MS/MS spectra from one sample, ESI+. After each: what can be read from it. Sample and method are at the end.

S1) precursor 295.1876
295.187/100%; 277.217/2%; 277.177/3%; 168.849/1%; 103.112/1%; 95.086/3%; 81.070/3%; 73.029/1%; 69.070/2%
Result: Ion formula probably C15H28NaO4+. Elutes at 266 s.
Peak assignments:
- 69.070 = C5H9+
- 73.029 = C3H5O2+
- 81.070 = C6H9+
- 95.086 = C7H11+
- 103.112 = C6H15O+
- 295.187 = C15H28NaO4+ precursor

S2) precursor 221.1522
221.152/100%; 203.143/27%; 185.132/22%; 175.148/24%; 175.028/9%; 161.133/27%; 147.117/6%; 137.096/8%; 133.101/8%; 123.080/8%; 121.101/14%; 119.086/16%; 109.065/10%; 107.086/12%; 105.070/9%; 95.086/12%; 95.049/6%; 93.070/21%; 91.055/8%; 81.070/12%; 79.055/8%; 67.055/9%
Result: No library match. Formula: undetermined. Neutral losses: H2O to 203.143, 2 H2O to 185.132, CH2O2 to 175.148, C2H4O2 to 161.133. Low-mass fragments fit 161.133 C12H17+, 147.117 C11H15+, 137.096 C9H13O+, 133.101 C10H13+, 123.080 C8H11O+, 121.101 C9H13+, 119.086 C9H11+, 109.065 C7H9O+, 107.086 C8H11+, 105.070 C8H9+, 95.086 C7H11+, 95.049 C6H7O+, 93.070 C7H9+, 91.055 C7H7+, 81.070 C6H9+, 79.055 C6H7+, 67.055 C5H7+. Possible markers: 91.055 (benzyl or tropylium). Elutes at 295 s.

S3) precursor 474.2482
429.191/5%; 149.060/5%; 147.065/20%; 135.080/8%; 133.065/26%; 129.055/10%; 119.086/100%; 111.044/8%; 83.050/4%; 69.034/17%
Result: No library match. Tentative formulas, best first: C26H36NO7+ (score 0.77, explains 78%). If C26H36NO7+: main product ions: 429.191 C24H29O7+, 149.060 C9H9O2+, 147.065 C6H11O4+, 135.080 C9H11O+, 133.065 C9H9O+, 129.055 C6H9O3+, 119.086 C9H11+, 111.044 C6H7O2+, 83.050 C5H7O+, 69.034 C4H5O+. Elutes at 302 s.

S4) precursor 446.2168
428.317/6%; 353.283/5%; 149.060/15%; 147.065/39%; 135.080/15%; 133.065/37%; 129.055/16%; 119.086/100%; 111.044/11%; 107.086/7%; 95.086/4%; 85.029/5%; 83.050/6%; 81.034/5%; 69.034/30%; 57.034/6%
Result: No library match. Tentative formulas, best first: C24H32NO7+ (score 0.68, explains 67%). If C24H32NO7+: fragments: 149.060 C9H9O2+, 147.065 C6H11O4+, 135.080 C9H11O+, 133.065 C9H9O+, 129.055 C6H9O3+, 119.086 C9H11+, 111.044 C6H7O2+, 107.086 C8H11+, 95.086 C7H11+, 85.029 C4H5O2+, 83.050 C5H7O+, 81.034 C5H5O+, 69.034 C4H5O+, 57.034 C3H5O+. Elutes at 304 s.

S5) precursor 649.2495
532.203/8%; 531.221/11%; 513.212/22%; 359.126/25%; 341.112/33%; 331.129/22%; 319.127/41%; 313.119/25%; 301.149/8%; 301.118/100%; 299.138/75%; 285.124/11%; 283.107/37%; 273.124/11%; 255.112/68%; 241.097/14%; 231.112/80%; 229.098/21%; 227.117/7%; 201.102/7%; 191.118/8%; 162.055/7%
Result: Ion C33H37N4O10+, likely [M+H]+ of C33H36N4O10; structure open. Elutes at 306 s.

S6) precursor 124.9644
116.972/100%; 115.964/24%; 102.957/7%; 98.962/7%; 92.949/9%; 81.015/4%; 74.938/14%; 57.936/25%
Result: Reads as inorganic or metal-containing ion. Elutes at 715 s.

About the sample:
Species: Homo sapiens
Acquired on: Q Exactive
Study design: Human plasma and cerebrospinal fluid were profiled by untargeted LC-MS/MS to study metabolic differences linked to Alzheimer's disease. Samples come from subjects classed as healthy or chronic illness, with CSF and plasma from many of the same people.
Sample metadata: material: blood plasma; extract: methanol-water (4:1); method: C18 reverse phase, positive mode, Q Exactive; clinical group: Alzheimer's disease or chronic illness
Data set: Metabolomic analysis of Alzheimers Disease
Keywords: Alzheimer's, Plasma, CSF
MassIVE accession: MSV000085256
